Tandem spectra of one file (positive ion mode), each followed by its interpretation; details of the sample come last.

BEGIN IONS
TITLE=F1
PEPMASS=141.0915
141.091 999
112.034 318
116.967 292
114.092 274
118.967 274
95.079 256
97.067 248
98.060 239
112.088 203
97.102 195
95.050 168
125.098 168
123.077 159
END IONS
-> The ion is C8H13O2+. This scan alone may not settle the call. Observed at 1.9 min.

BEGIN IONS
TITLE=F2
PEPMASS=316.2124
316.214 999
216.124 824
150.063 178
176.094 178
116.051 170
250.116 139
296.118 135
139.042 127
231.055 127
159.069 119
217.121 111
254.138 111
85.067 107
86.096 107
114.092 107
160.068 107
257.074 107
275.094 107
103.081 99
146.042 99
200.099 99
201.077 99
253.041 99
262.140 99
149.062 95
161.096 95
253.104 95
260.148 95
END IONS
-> Best ion formula, uncertain: C16H30NO5+. Observed at 2.0 min.

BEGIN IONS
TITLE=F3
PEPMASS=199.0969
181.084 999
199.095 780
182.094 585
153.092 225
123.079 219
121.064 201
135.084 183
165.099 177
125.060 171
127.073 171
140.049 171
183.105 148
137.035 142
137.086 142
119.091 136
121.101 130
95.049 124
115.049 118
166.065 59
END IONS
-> Best ion formula, uncertain: C10H15O4+. Observed at 2.0 min.
Structure candidates for C10H14O4 [M+H]+, most likely first: CC1OC(=O)C2=C(O)CCCC2C1O 0.05; methyl 3-hydroxy-2-oxabicyclo[3.3.1]non-7-ene-5-carboxylate, COC(=O)C12CC=CC(C1)OC(O)C2 0.03; 3-ethyl-2,2-dimethyl-1,7-dioxaspiro[3.4]octane-6,8-dione, CCC1C(C)(C)OC12CC(=O)OC2=O 0.03; Annularin B, CCCc1oc(=O)cc(OC)c1CO 0.03; none of these 0.86
Peak formulas, by exact mass: 199.095 precursor; 181.084 C10H13O3+ (loss of H2O); 153.092 C9H13O2+ (loss of CH2O2); 125.060 C7H9O2+ (loss of C3H6O2); 123.079 C8H11O+ (loss of C2H4O3); 121.101 C9H13+ (loss of CH2O4); 121.064 C8H9O+ (loss of C2H6O3); 95.049 C6H7O+

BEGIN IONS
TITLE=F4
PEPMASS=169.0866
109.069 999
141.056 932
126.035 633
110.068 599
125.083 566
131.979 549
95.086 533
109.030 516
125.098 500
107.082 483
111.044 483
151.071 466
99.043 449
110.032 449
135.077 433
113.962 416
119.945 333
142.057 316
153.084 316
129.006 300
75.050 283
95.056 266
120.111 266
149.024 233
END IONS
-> Mass differences fit C2H4 to 141.056, CO2 to 125.098, C2H2O3 to 95.086. Observed at 2.0 min.

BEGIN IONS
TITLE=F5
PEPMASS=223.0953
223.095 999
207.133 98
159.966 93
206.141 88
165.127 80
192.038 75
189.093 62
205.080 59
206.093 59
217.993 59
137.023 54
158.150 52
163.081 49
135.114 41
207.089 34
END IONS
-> Best ion formula, uncertain: C10H16NaO4+. This scan alone may not settle the call. Observed at 2.1 min.

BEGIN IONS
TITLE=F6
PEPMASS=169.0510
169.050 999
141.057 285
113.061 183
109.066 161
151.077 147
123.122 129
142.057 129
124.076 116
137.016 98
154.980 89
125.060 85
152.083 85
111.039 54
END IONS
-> Best ion formula, uncertain: C8H9O4+. This scan alone may not settle the call. Observed at 2.1 min.

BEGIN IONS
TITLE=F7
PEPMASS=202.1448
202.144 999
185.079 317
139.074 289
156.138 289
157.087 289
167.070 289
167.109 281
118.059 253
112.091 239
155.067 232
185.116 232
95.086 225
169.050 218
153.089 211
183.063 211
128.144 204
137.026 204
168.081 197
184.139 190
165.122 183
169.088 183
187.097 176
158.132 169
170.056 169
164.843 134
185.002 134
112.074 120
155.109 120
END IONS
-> Best ion formula, uncertain: C10H20NO3+. Observed at 2.1 min.

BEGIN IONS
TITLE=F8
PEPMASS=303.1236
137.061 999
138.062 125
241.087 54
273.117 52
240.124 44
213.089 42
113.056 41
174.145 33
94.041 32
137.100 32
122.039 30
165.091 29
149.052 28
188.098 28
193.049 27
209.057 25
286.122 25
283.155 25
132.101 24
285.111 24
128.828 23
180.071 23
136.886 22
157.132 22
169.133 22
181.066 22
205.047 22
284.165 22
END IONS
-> Likely formula C17H18O5 ([M+H]+, ion C17H19O5+). Observed at 2.2 min.
Structure candidates for C17H18O5 [M+H]+, most likely first: COc1ccc(CCC(=O)c2c(O)cc(C)cc2O)cc1O 0.08; 1,3-bis(4-hydroxy-3-methoxyphenyl)propan-2-one, COc1cc(CC(=O)Cc2ccc(O)c(OC)c2)ccc1O 0.04; none of these 0.88
Peak formulas, by exact mass: 241.087 C15H13O3+ (loss of C2H6O2); 137.061 C8H9O2+

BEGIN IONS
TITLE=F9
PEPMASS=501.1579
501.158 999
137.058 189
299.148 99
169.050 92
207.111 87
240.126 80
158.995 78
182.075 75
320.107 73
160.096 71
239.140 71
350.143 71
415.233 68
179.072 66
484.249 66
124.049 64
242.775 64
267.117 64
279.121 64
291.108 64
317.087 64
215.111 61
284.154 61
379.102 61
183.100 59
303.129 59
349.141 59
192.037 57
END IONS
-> [M+Na]+ of C20H30O13; probably Kelampayoside A, COc1cc(OC2OC(COC3OCC(O)(CO)C3O)C(O)C(O)C2O)cc(OC)c1OC or a near isomer. Another ion of the same compound would help confirm this. Observed at 2.2 min.
Peak formulas, by exact mass: 501.158 precursor; 303.129 C10H23O10+; 239.140 C15H20NaO+; 179.072 C10H11O3+; 169.050 C8H9O4+

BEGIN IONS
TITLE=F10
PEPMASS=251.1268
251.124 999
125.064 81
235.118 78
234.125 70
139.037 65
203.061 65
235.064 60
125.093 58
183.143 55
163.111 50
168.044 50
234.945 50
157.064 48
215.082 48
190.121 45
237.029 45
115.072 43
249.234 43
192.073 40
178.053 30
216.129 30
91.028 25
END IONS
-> Best ion formula, uncertain: C12H20NaO4+. This scan alone may not settle the call. Observed at 2.2 min.

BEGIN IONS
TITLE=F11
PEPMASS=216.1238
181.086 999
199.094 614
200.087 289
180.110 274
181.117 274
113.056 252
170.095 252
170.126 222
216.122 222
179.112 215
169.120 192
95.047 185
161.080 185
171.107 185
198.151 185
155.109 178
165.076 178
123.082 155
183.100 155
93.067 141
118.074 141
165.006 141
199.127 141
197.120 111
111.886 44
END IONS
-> The ion is C10H18NO4+. This scan alone may not settle the call. Observed at 2.2 min.

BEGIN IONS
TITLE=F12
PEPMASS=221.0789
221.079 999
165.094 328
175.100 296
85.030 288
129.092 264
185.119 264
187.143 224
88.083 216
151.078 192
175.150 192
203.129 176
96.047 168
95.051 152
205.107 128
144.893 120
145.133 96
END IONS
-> The ion is C10H14NaO4+. Another ion of the same compound would help confirm this. Observed at 2.3 min.

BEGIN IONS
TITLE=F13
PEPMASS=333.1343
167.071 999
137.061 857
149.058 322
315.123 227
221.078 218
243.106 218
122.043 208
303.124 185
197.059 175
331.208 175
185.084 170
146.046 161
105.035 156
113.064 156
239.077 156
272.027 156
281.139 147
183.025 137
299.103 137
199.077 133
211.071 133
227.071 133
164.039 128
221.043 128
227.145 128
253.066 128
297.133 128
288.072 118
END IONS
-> Best ion formula, uncertain: C18H21O6+. Observed at 2.3 min.
Peak formulas, by exact mass: 315.123 C18H19O5+ (loss of H2O); 303.124 C17H19O5+ (loss of CH2O); 227.145 C16H19O+; 227.071 C14H11O3+; 221.043 C11H9O5+; 199.077 C13H11O2+; 197.059 C13H9O2+; 167.071 C9H11O3+; 149.058 C9H9O2+; 137.061 C8H9O2+; 105.035 C7H5O+

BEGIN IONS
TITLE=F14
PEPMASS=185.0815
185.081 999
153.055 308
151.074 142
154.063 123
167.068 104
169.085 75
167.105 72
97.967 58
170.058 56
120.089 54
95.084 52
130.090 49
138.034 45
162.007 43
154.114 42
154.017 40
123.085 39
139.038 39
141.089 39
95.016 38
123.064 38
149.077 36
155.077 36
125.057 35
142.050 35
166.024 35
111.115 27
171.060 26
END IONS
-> Best ion formula, uncertain: C9H13O4+. May be an in-source fragment. Observed at 2.3 min.

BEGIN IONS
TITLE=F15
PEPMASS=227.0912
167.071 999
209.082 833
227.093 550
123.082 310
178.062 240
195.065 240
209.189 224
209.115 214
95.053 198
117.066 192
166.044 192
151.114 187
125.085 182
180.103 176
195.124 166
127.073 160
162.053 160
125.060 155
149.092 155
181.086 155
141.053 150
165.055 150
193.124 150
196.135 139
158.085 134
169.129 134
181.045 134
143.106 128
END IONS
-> Best ion formula, uncertain: C11H15O5+. May be an in-source fragment. Observed at 2.3 min.
Peak formulas, by exact mass: 227.093 precursor; 209.082 C11H13O4+ (loss of H2O); 195.065 C10H11O4+ (loss of CH4O); 181.086 C10H13O3+ (loss of CH2O2); 167.071 C9H11O3+ (loss of C2H4O2); 165.055 C9H9O3+ (loss of C2H6O2); 143.106 C8H15O2+ (loss of C3O3); 125.060 C7H9O2+; 123.082 C8H11O+

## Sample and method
MS platform: maXis
Run type: blank
Method: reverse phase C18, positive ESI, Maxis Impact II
Title: Lululemon clothes study
Keywords: clothes, beauty
